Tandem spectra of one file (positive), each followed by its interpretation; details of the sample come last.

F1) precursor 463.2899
(463.2884) 100 [precursor]
(70.0655) 69 [C4H8N+]
(86.0965) 60 [C5H12N+]
(350.2051) 58 [C16H29N3NaO4+]
(253.1517) 24
(215.1396) 15 [C10H19N2O3+]
(235.1198) 14
(138.0526) 12 [C5H9NNaO2+]
(132.1021) 11 [C6H14NO2+]
(136.0758) 6 [C8H10NO+]
(110.0712) 6 [C5H8N3+]
(197.1287) 5 [C10H17N2O2+]
(72.0811) 5 [C4H10N+]
(84.0446) 4 [C4H6NO+]
(129.1021) 4 [C6H13N2O+]
(197.9031) 3
(251.1366) 3 [C11H20N2NaO3+]
(84.0811) 3 [C5H10N+]
(120.0815) 3 [C8H10N+]
(302.2886) 3
(347.3154) 3 [C19H40N4Na+]
Annotation?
Ion C22H40N4NaO5+, likely [M+Na]+ of C22H40N4O5; structure open. Observed at 3.1 min.

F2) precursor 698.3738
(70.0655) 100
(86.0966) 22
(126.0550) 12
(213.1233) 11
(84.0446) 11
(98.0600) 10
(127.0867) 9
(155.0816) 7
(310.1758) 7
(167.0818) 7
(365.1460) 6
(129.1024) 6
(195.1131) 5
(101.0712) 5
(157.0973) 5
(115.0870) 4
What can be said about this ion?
Small ions: 167.0818 C8H11N2O2+, 155.0816 C7H11N2O2+, 129.1024 C6H13N2O+, 127.0867 C6H11N2O+, 126.0550 C6H8NO2+, 101.0712 C4H9N2O+, 98.0600 C5H8NO+, 86.0966 C5H12N+, 84.0446 C4H6NO+, 70.0655 C4H8N+. Possible markers: 86.0966 (leucine or isoleucine immonium), 70.0655 (proline immonium). Observed at 3.1 min.

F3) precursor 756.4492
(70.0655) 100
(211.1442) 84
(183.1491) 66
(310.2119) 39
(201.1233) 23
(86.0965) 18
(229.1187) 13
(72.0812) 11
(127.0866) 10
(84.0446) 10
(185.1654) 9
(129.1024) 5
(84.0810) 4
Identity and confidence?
Small ions: 129.1024 C6H13N2O+, 127.0866 C6H11N2O+, 86.0965 C5H12N+, 84.0446 C4H6NO+, 72.0812 C4H10N+, 70.0655 C4H8N+. Possible markers: 86.0965 (leucine or isoleucine immonium), 70.0655 (proline immonium). Observed at 3.3 min.

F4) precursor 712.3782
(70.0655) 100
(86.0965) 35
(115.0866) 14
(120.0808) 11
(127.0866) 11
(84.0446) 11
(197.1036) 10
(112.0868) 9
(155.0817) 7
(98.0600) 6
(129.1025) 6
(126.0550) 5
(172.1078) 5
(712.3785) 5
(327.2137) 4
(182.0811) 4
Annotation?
Small ions: 172.1078 C7H14N3O2+, 155.0817 C7H11N2O2+, 129.1025 C6H13N2O+, 127.0866 C6H11N2O+, 126.0550 C6H8NO2+, 120.0808 C8H10N+, 115.0866 C5H11N2O+, 112.0868 C5H10N3+, 98.0600 C5H8NO+, 86.0965 C5H12N+, 84.0446 C4H6NO+, 70.0655 C4H8N+. Possible markers: 86.0965 (leucine or isoleucine immonium), 70.0655 (proline immonium). Observed at 2.6 min.

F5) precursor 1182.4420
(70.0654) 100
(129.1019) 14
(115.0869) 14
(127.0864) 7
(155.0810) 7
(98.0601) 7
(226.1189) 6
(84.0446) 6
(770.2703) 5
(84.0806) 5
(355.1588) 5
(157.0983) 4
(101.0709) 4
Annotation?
Small ions: 115.0869 C5H11N2O+, 98.0601 C5H8NO+, 84.0446 C4H6NO+, 70.0654 C4H8N+. Possible markers: 70.0654 (proline immonium). Observed at 2.7 min.

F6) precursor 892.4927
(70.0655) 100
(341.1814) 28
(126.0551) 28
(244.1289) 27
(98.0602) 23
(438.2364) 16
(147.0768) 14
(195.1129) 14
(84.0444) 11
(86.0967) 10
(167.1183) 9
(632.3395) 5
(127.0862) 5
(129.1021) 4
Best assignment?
Small ions: 167.1183 C9H15N2O+, 147.0768 C5H11N2O3+, 126.0551 C6H8NO2+, 98.0602 C5H8NO+, 86.0967 C5H12N+, 84.0444 C4H6NO+, 70.0655 C4H8N+. Possible markers: 70.0655 (proline immonium). Observed at 3.0 min.

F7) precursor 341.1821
(70.0655) 100 [C4H8N+]
(244.1292) 95 [C10H18N3O4+ (C5H7NO lost)]
(341.1840) 65 [precursor]
(147.0763) 46 [C5H11N2O3+]
(130.0499) 18 [C5H8NO3+]
(126.0552) 12 [C6H8NO2+]
(195.1132) 11 [C10H15N2O2+]
(227.1027) 10 [C10H15N2O4+]
(98.0600) 9 [C5H8NO+]
(86.0965) 7 [C5H12N+]
Annotation?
[M+H]+ of C15H24N4O5; a weak lead is Pro-Pro-Gln, NC(=O)CCC(NC(=O)C1CCCN1C(=O)C1CCCN1)C(=O)O or something close to it. Observed at 3.1 min.
Possible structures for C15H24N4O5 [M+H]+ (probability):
- Pro-Pro-Gln, NC(=O)CCC(NC(=O)C1CCCN1C(=O)C1CCCN1)C(=O)O (44%)
- other (56%)

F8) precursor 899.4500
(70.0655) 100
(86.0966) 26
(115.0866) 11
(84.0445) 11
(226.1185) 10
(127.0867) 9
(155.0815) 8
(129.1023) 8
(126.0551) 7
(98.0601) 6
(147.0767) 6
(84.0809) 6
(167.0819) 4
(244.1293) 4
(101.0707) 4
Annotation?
Small ions: 155.0815 C7H11N2O2+, 147.0767 C5H11N2O3+, 129.1023 C6H13N2O+, 127.0867 C6H11N2O+, 126.0551 C6H8NO2+, 115.0866 C5H11N2O+, 98.0601 C5H8NO+, 86.0966 C5H12N+, 84.0809 C5H10N+, 84.0445 C4H6NO+, 70.0655 C4H8N+. Possible markers: 86.0966 (leucine or isoleucine immonium), 70.0655 (proline immonium). Observed at 2.9 min.

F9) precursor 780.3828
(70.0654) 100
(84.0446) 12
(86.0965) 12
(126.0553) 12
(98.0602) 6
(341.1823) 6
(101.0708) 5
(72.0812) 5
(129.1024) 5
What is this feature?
Small ions: 126.0553 C6H8NO2+, 101.0708 C4H9N2O+, 98.0602 C5H8NO+, 86.0965 C5H12N+, 84.0446 C4H6NO+, 70.0654 C4H8N+. Possible markers: 70.0654 (proline immonium). Observed at 3.3 min.

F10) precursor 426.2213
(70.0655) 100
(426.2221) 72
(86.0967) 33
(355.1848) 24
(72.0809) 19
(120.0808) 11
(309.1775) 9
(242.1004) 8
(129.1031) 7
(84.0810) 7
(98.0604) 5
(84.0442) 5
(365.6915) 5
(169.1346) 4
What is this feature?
Small ions: 120.0808 C8H10N+, 98.0604 C5H8NO+, 86.0967 C5H12N+, 84.0810 C5H10N+, 84.0442 C4H6NO+, 72.0809 C4H10N+, 70.0655 C4H8N+. Possible markers: 86.0967 (leucine or isoleucine immonium), 70.0655 (proline immonium). Ranked ion formulas (unconfirmed): C24H32N3O2S+, score 0.20. Observed at 3.0 min.

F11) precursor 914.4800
(70.0655) 100 [C4H8N+]
(127.0866) 13 [C6H11N2O+]
(126.0551) 12 [C6H8NO2+]
(86.0966) 11 [C5H12N+]
(115.0867) 6 [C5H11N2O+]
(84.0446) 5 [C4H6NO+]
(98.0605) 5 [C5H8NO+]
(84.0807) 4 [C5H10N+]
(101.0711) 4 [C4H9N2O+]
(226.1203) 4
(155.0816) 4 [C7H11N2O2+]
Identity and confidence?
Best ion formula, uncertain: C52H64N7O8+. Observed at 3.0 min.
Possible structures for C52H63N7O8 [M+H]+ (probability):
- COC(=O)NC(C(=O)N1CCCC1C(=O)Nc1ccc(C2CCC(c3ccc(NC(=O)C4CCCN4C(=O)C(NC(=O)OC)C(C)C)cc3)N2c2ccc(-c3ccccc3)cc2)cc1)C(C)C (13%)
- other (87%)

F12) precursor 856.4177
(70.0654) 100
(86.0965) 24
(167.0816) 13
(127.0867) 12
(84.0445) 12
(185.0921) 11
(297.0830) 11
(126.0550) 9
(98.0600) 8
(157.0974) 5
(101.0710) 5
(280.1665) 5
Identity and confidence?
Small ions: 167.0816 C8H11N2O2+, 157.0974 C7H13N2O2+, 127.0867 C6H11N2O+, 126.0550 C6H8NO2+, 101.0710 C4H9N2O+, 98.0600 C5H8NO+, 86.0965 C5H12N+, 84.0445 C4H6NO+, 70.0654 C4H8N+. Possible markers: 86.0965 (leucine or isoleucine immonium), 70.0654 (proline immonium). Observed at 2.9 min.

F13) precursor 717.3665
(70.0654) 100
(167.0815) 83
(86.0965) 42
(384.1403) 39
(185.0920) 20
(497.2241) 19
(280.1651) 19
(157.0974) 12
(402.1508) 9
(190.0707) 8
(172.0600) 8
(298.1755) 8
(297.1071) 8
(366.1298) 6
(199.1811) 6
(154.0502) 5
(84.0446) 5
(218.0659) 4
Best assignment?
Small ions: 167.0815 C8H11N2O2+, 157.0974 C7H13N2O2+, 154.0502 C7H8NO3+, 86.0965 C5H12N+, 70.0654 C4H8N+. Possible markers: 86.0965 (leucine or isoleucine immonium), 70.0654 (proline immonium). Observed at 3.1 min.

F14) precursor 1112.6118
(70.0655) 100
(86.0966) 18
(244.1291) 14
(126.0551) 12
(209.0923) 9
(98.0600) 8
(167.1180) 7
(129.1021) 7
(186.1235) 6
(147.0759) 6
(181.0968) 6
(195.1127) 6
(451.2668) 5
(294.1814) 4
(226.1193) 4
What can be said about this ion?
Small ions: 167.1180 C9H15N2O+, 147.0759 C5H11N2O3+, 129.1021 C6H13N2O+, 126.0551 C6H8NO2+, 98.0600 C5H8NO+, 86.0966 C5H12N+, 70.0655 C4H8N+. Possible markers: 86.0966 (leucine or isoleucine immonium), 70.0655 (proline immonium). Observed at 2.7 min.

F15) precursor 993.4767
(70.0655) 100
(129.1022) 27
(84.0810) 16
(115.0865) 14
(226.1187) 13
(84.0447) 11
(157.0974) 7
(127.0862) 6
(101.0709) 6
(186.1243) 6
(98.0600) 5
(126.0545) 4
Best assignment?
Small ions: 157.0974 C7H13N2O2+, 129.1022 C6H13N2O+, 115.0865 C5H11N2O+, 101.0709 C4H9N2O+, 84.0810 C5H10N+, 84.0447 C4H6NO+, 70.0655 C4H8N+. Possible markers: 84.0810 (lysine or pipecolate immonium), 70.0655 (proline immonium). Observed at 3.2 min.

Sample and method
Source: Homo sapiens
MS platform: Q Exactive
This injection: material: saliva; time: 10:00 h; extract: 80% methanol
Project: SEED - Saliva Dataset
